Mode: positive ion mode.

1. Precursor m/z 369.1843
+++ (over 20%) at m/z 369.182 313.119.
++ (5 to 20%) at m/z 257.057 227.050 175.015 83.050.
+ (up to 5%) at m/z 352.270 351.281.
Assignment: Tentative composition C21H25N2O4+. A better scan would help confirm this. Confidence 0.67. RT 0.8 min.
Peak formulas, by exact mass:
- 83.050 C5H7O+
- 313.119 C17H17N2O4+ (C4H8 lost)
- 369.182 C21H25N2O4+ (precursor)

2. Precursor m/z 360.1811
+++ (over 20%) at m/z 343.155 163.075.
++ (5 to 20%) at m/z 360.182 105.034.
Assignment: Tentatively Di(propylene glycol) dibenzoate, CC(COCC(C)OC(=O)c1ccccc1)OC(=O)c1ccccc1 or a related isomer (C20H22O5, [M+NH4]+). Confidence 0.58. RT 0.9 min.
Ranked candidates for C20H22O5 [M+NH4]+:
- Di(propylene glycol) dibenzoate, CC(COCC(C)OC(=O)c1ccccc1)OC(=O)c1ccccc1, p=40%
- 3-(3-benzoyloxypropoxy)propyl benzoate, O=C(OCCCOCCCOC(=O)c1ccccc1)c1ccccc1, p=8%
- 2-(2-benzoyloxypropoxy)propyl benzoate, CC(COC(=O)c1ccccc1)OCC(C)OC(=O)c1ccccc1, p=4%
- 2-(1-benzoyloxypropan-2-yloxy)propyl benzoate, CC(COC(=O)c1ccccc1)OC(C)COC(=O)c1ccccc1, p=3%
- none of these, p=45%
Peak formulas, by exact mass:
- 105.034 C7H5O+
- 163.075 C10H11O2+ (C10H15NO3 lost)
- 343.155 C20H23O5+ (NH3 lost)
- 360.182 C20H26NO5+ (precursor)

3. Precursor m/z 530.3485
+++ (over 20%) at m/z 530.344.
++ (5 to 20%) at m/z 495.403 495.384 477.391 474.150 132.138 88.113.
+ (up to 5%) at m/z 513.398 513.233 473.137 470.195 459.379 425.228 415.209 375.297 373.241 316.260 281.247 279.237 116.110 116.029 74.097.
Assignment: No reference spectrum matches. No formula scored well. Small ions: 132.138 C7H18NO+, 88.113 C5H14N+, 74.097 C4H12N+. RT 1.0 min.

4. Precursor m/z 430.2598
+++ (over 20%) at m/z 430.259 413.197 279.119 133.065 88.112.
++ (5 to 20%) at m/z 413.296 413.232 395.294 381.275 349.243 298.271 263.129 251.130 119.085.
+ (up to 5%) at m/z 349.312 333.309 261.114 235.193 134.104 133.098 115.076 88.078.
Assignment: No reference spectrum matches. No formula scored well. Mass differences fit NH3 to 413.232. Small ions: 119.085 C9H11+, 115.076 C6H11O2+, 88.112 C5H14N+. RT 1.0 min.

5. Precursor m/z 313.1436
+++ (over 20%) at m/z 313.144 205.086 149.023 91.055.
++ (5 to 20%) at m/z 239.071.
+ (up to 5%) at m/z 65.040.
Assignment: Likely Benzyl butyl phthalate, CCCCOC(=O)c1ccccc1C(=O)OCc1ccccc1 or a close isomer (C19H20O4, [M+H]+). Class: Benzene and substituted derivatives. Confidence 0.81. RT 1.1 min.
Ranked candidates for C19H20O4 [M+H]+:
- Benzyl butyl phthalate, CCCCOC(=O)c1ccccc1C(=O)OCc1ccccc1, p=45%
- none of these, p=55%
Peak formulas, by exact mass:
- 91.055 C7H7+
- 149.023 C8H5O3+ (C11H16O lost)
- 205.086 C12H13O3+ (C7H8O lost)
- 239.071 C15H11O3+ (C4H10O lost)
- 313.144 C19H21O4+ (precursor)

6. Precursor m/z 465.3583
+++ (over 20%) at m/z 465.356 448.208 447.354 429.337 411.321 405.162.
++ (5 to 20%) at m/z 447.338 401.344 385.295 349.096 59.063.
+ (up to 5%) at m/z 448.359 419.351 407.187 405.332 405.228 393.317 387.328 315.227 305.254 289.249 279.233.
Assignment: Ion formula C28H49O5+; adduct and structure open. A better scan would help confirm this. RT 0.9 min.

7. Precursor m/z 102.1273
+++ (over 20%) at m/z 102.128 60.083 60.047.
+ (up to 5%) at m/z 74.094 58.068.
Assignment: Tentative composition C6H16N+. RT 1.1 min.

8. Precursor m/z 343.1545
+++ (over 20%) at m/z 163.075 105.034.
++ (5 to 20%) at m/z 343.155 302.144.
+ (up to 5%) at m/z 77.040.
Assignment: [M+H]+ of C20H22O5; best candidate, uncertain: Di(propylene glycol) dibenzoate, CC(COCC(C)OC(=O)c1ccccc1)OC(=O)c1ccccc1. Class: Benzene and substituted derivatives. Confidence 0.69. RT 1.0 min.
Ranked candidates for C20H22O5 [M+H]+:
- Di(propylene glycol) dibenzoate, CC(COCC(C)OC(=O)c1ccccc1)OC(=O)c1ccccc1, p=69%
- 2-(2-benzoyloxypropoxy)propyl benzoate, CC(COC(=O)c1ccccc1)OCC(C)OC(=O)c1ccccc1, p=9%
- 3-(3-benzoyloxypropoxy)propyl benzoate, O=C(OCCCOCCCOC(=O)c1ccccc1)c1ccccc1, p=8%
- 2-(1-benzoyloxypropan-2-yloxy)propyl benzoate, CC(COC(=O)c1ccccc1)OC(C)COC(=O)c1ccccc1, p=8%
- none of these, p=6%
Peak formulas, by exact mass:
- 105.034 C7H5O+
- 163.075 C10H11O2+ (C10H12O3 lost)
- 343.155 C20H23O5+ (precursor)

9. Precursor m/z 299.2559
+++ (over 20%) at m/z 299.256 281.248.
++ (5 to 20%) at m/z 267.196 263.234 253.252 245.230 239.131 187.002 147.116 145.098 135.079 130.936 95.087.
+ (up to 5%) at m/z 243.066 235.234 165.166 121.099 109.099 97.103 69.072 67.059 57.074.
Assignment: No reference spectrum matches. No formula scored well. Mass differences fit 2 H2O to 263.234. RT 0.9 min.

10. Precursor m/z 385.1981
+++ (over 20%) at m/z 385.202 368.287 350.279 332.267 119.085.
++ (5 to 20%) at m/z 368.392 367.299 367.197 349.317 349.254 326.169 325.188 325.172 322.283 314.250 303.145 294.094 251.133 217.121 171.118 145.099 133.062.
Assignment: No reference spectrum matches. No formula scored well. Small ions: 119.085 C9H11+. RT 0.8 min.

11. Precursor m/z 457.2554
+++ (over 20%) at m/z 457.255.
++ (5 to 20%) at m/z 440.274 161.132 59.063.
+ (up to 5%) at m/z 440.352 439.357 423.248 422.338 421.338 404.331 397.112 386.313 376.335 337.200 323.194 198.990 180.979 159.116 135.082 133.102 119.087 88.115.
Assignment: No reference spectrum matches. No formula scored well. Small ions: 161.132 C12H17+, 159.116 C12H15+, 133.102 C10H13+. RT 0.9 min.

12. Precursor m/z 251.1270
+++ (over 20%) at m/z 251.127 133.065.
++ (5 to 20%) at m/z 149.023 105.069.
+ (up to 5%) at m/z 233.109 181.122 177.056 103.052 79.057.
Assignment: C14H19O4+; most likely C14H18O4 as [M+H]+. No structure assigned. Class: Benzene and substituted derivatives. Confidence 0.80. RT 1.0 min.
Peak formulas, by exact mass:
- 105.069 C8H9+ (C6H10O4 lost)
- 133.065 C9H9O+ (C5H10O3 lost)
- 149.023 C8H5O3+ (C6H14O lost)
- 251.127 C14H19O4+ (precursor)

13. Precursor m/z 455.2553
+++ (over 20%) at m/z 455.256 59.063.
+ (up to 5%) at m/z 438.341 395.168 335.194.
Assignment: Ion formula C26H35N2O5+; adduct and structure open. Another ion of the same compound would help confirm this. RT 0.9 min.

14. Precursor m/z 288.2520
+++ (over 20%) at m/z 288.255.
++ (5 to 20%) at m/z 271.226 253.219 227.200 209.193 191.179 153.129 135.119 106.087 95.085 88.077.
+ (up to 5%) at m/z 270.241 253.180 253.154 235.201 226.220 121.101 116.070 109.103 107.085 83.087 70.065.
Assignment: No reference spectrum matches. No formula scored well. Mass differences fit H2O to 270.241. Small ions: 116.070 C5H10NO2+, 70.065 C4H8N+. Often a marker: 70.065 (proline immonium); isomers are possible. RT 0.9 min.

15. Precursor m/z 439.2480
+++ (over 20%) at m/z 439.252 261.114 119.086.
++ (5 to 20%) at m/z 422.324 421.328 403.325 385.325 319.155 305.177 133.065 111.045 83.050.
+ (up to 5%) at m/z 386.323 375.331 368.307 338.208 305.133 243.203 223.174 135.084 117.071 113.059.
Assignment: Tentative composition C27H35O5+. Confidence 0.57. RT 1.0 min.
Peak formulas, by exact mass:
- 83.050 C5H7O+
- 111.045 C6H7O2+
- 113.059 C6H9O2+
- 119.086 C9H11+
- 133.065 C9H9O+
- 261.114 C15H17O4+ (C12H18O lost)
- 319.155 C18H23O5+ (C9H12 lost)
- 439.252 C27H35O5+ (precursor)

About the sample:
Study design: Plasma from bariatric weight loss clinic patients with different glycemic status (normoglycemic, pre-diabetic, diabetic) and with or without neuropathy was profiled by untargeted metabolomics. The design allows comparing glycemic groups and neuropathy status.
Sample metadata: run type: pooled QC; method: reversed-phase LC-MS positive mode QTOF
Dataset: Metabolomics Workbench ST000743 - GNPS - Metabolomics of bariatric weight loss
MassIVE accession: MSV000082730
